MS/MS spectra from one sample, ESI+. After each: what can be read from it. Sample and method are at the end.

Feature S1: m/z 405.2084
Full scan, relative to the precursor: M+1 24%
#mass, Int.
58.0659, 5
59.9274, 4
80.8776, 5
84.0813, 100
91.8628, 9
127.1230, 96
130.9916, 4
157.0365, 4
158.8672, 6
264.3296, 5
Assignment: Low-mass fragments fit 127.1230 C7H15N2+, 84.0813 C5H10N+. No confident formula. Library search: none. It comes off at 4.8 min. Energy setting: 35.

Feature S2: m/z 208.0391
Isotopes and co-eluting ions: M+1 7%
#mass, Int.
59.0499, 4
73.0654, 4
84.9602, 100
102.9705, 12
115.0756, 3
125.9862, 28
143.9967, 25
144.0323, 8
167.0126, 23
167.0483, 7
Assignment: Probably not a sample metabolite as such: calcium adduct ion, CaC7H10N3O2+. It comes off at 4.8 min. Energy setting: 35.

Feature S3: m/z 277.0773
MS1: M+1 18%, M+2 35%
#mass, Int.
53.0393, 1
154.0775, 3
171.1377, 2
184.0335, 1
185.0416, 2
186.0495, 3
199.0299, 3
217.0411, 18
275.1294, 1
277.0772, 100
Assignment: Neutral losses: C6H6 to 199.0299. Ranked ion formulas (unconfirmed): C14H11F2N2O2+, score 0.09. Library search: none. It comes off at 4.8 min. Energy setting: 35.

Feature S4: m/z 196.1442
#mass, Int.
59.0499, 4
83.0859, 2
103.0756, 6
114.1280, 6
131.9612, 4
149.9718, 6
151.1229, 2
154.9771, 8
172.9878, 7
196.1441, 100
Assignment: Low-mass fragments fit 151.1229 C9H15N2+, 114.1280 C7H16N+, 83.0859 C6H11+. No confident formula. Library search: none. The spectrum may be mixed. It comes off at 4.8 min. Energy setting: 35.

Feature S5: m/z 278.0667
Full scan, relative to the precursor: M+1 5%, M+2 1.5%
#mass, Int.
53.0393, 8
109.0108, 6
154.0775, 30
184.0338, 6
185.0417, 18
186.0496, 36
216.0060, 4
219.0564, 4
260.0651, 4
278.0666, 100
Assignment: Likely multiply charged ion. This ion alone may not settle the call. It comes off at 4.8 min. Energy setting: 35.

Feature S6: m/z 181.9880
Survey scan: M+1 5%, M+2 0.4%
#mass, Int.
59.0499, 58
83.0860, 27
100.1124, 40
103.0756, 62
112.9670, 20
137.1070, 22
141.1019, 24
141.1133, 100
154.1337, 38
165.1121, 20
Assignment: No confident formula. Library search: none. It comes off at 4.8 min. Energy setting: 35.

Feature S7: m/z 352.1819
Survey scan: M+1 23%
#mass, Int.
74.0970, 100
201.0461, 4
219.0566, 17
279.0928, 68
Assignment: Ranked ion formulas (unconfirmed): C21H23FN3O+, score 0.76. If right, neutral C21H22FN3O, [M+H]+. If C21H23FN3O+: fragment formulas: 279.0928 C17H12FN2O+, 201.0461 C11H6FN2O+, 74.0970 C4H12N+. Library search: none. It comes off at 4.8 min. Energy setting: 35.

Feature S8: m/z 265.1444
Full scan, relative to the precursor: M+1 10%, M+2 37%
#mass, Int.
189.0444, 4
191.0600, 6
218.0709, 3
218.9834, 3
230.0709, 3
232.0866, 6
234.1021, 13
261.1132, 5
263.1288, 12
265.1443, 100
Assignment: Probably not a sample metabolite as such: calcium adduct ion, CaC12H26O2Na+. It comes off at 4.8 min. Energy setting: 35.

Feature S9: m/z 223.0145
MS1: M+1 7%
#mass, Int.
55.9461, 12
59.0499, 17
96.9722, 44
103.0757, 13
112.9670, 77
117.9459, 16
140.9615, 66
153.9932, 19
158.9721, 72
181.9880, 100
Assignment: Likely inorganic or metal-containing ion. It comes off at 4.9 min. Energy setting: 35.

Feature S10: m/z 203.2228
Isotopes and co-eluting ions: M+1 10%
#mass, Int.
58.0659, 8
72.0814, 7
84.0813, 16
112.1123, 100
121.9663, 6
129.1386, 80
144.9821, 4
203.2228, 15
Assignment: The ion is C10H27N4+. It comes off at 4.9 min. Energy setting: 35.

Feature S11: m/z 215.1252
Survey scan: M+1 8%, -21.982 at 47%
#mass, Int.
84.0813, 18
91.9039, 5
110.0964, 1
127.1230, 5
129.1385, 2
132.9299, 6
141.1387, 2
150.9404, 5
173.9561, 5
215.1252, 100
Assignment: Low-mass fragments fit 141.1387 C8H17N2+, 110.0964 C7H12N+. No confident formula. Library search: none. It comes off at 4.9 min. Energy setting: 35.

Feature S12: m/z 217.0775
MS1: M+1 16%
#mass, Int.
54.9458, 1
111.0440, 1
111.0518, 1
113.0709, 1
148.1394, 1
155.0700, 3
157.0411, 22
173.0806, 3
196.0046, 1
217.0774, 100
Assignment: Tentative composition C13H14OP+. It comes off at 4.9 min. Energy setting: 35.

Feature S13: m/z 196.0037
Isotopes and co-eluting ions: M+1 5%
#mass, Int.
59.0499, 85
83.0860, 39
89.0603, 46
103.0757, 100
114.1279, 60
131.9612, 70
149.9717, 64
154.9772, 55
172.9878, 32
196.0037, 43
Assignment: No confident formula. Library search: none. It comes off at 4.9 min. Energy setting: 35.

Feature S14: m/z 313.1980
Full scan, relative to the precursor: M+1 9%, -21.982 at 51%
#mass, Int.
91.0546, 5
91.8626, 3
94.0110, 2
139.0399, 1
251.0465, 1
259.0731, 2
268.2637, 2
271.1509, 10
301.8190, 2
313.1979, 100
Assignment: The ion is C15H30NaO5+. This ion alone may not settle the call. It comes off at 4.9 min. Energy setting: 35.

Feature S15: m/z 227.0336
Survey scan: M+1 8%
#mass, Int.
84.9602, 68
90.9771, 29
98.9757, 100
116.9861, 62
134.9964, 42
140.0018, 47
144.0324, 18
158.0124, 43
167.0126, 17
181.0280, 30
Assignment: Probably not a sample metabolite as such: calcium adduct ion, CaC7H11N2O4+. It comes off at 4.9 min. Energy setting: 35.

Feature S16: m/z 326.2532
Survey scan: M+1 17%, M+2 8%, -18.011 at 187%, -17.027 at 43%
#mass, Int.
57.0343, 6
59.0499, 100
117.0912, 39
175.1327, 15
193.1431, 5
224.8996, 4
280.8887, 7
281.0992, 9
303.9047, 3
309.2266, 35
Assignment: [M+NH4]+ of C15H32O6; probably PPG (5), CC(O)COC(C)COC(C)COC(C)COC(C)CO or a near isomer. It comes off at 4.9 min. Energy setting: 35.
Structure candidates for C15H32O6 [M+NH4]+, most likely first: PPG (5), CC(O)COC(C)COC(C)COC(C)COC(C)CO (0.34) | OCCCOCCCOCCCOCCCOCCCO (0.09) | CC(O)COCC(C)OC(C)COCC(C)OC(C)CO (0.03) | none of these (0.54)
Annotated peaks: 57.0343 = C3H5O+ | 59.0499 = C3H7O+ | 117.0912 = C6H13O2+ | 175.1327 = C9H19O3+ | 193.1431 = C9H21O4+

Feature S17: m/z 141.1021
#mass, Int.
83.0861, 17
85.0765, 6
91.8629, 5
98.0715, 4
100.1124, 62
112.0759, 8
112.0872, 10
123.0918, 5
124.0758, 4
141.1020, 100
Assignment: Tentative composition C7H13N2O+. The spectrum may be mixed. It comes off at 4.9 min. Energy setting: 35.

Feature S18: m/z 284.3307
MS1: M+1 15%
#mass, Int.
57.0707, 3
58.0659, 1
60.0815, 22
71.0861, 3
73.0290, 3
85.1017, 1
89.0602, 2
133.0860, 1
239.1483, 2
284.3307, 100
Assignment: The ion is C19H42N+. Likely class: Organonitrogen compounds. This scan alone may not settle the call. It comes off at 4.9 min. Energy setting: 35.
Annotated peaks: 57.0707 = C4H9+ | 58.0659 = C3H8N+ | 60.0815 = C3H10N+ | 71.0861 = C5H11+ | 85.1017 = C6H13+ | 284.3307 = C19H42N+ precursor

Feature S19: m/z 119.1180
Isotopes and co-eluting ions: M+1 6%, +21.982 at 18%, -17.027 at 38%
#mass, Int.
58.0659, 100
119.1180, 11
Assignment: Tentative composition C5H15N2O+. It comes off at 4.9 min. Energy setting: 35.
Annotated peaks: 58.0659 = C3H8N+ (C2H7NO lost) | 119.1180 = C5H15N2O+ precursor

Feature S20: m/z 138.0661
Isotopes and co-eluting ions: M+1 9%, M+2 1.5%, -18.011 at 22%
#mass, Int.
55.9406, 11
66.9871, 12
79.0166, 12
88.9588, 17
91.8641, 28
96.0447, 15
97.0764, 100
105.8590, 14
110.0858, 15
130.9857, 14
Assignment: Low-mass fragments fit 96.0447 C5H6NO+. No confident formula. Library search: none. It comes off at 4.9 min. Energy setting: 35.

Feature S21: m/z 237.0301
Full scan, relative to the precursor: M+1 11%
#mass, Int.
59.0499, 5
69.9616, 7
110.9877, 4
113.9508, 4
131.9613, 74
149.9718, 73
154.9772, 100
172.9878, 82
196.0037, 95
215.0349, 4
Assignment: Likely inorganic or metal-containing ion. It comes off at 5.0 min. Energy setting: 35.

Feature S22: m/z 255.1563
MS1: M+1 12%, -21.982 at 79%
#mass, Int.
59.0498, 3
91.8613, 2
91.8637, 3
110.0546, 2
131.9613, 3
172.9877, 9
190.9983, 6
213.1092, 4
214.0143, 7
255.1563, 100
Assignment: The ion is C12H24NaO4+. This ion alone may not settle the call. It comes off at 5.0 min. Energy setting: 35.

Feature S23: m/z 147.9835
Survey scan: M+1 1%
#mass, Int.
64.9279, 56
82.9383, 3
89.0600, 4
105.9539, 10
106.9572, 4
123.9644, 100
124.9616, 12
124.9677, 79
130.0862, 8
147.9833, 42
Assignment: Likely inorganic or metal-containing ion. It comes off at 5.0 min. Energy setting: 35.

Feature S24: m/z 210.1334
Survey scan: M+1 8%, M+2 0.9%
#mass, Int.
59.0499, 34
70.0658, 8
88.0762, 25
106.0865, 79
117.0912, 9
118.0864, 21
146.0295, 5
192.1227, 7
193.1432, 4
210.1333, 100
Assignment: Tentatively bis-tris, OCCN(CCO)C(CO)(CO)CO or a related isomer (C8H19NO5, [M+H]+). It comes off at 5.0 min. Energy setting: 35.
Structure candidates for C8H19NO5 [M+H]+, most likely first: bis-tris, OCCN(CCO)C(CO)(CO)CO (0.49) | none of these (0.51)
Annotated peaks: 59.0499 = C3H7O+ | 70.0658 = C4H8N+ | 88.0762 = C4H10NO+ | 106.0865 = C4H12NO2+ | 117.0912 = C6H13O2+ (C2H7NO3 lost) | 118.0864 = C5H12NO2+ (C3H8O3 lost) | 192.1227 = C8H18NO4+ (H2O lost) | 210.1333 = C8H20NO5+ precursor

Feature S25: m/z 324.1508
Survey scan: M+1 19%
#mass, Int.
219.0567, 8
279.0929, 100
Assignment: Tentative composition C20H23NOP+. It comes off at 5.0 min. Energy setting: 35.
Annotated peaks: 279.0929 = C18H16OP+ (C2H7N lost)

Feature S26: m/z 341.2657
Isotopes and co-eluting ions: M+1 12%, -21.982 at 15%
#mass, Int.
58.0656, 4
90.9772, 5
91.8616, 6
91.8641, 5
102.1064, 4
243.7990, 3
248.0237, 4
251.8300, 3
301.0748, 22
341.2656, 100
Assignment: Low-mass fragments fit 58.0656 C3H8N+. No confident formula. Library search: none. It comes off at 5.0 min. Energy setting: 35.

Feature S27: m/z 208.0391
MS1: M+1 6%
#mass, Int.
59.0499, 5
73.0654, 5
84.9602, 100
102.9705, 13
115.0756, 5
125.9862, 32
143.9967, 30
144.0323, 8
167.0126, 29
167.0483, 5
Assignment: Probably not a sample metabolite as such: calcium adduct ion, CaC7H10N3O2+. It comes off at 5.0 min. Energy setting: 35.

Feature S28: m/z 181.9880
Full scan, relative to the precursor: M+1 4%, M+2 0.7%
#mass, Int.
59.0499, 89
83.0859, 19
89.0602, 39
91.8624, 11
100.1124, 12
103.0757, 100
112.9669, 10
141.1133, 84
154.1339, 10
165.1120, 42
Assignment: No confident formula. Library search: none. It comes off at 5.0 min. Energy setting: 35.

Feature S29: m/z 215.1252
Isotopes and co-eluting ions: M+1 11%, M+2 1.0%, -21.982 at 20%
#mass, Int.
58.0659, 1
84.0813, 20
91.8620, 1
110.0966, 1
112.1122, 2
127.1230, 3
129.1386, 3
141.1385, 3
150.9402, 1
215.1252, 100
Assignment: Low-mass fragments fit 141.1385 C8H17N2+, 112.1122 C7H14N+, 110.0966 C7H12N+. No confident formula. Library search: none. It comes off at 5.0 min. Energy setting: 35.

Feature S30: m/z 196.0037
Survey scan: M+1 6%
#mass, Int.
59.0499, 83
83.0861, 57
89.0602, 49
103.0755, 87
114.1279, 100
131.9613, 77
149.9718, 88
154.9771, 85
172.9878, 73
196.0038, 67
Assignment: No confident formula. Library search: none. It comes off at 5.1 min. Energy setting: 35.

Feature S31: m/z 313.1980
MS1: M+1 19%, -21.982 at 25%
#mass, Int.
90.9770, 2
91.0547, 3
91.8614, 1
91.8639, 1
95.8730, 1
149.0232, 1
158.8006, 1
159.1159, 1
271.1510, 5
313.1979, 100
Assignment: The ion is C15H30NaO5+. This ion alone may not settle the call. It comes off at 5.1 min. Energy setting: 35.

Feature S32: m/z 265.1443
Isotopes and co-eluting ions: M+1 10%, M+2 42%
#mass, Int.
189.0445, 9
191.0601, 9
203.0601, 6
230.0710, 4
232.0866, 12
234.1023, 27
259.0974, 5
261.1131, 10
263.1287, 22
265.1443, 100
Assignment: Probably not a sample metabolite as such: calcium adduct ion, CaC12H26O2Na+. It comes off at 5.1 min. Energy setting: 35.

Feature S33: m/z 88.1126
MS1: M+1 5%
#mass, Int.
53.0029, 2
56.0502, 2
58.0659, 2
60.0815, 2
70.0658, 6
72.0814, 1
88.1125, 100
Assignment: Neutral losses: C2H4 to 60.0815. Low-mass fragments fit 72.0814 C4H10N+. No confident formula. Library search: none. It comes off at 5.1 min. Energy setting: 35.

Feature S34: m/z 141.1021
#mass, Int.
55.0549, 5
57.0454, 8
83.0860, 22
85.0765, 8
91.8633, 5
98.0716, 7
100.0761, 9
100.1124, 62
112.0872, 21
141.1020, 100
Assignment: Tentative composition C7H13N2O+. The spectrum may be mixed. It comes off at 5.1 min. Energy setting: 35.

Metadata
Acquired on: Thermo Q Exactive Orbitrap
Run type: blank
Project: Metabolomic analysis of Axon Regeneration in Xenopus laevis Retina
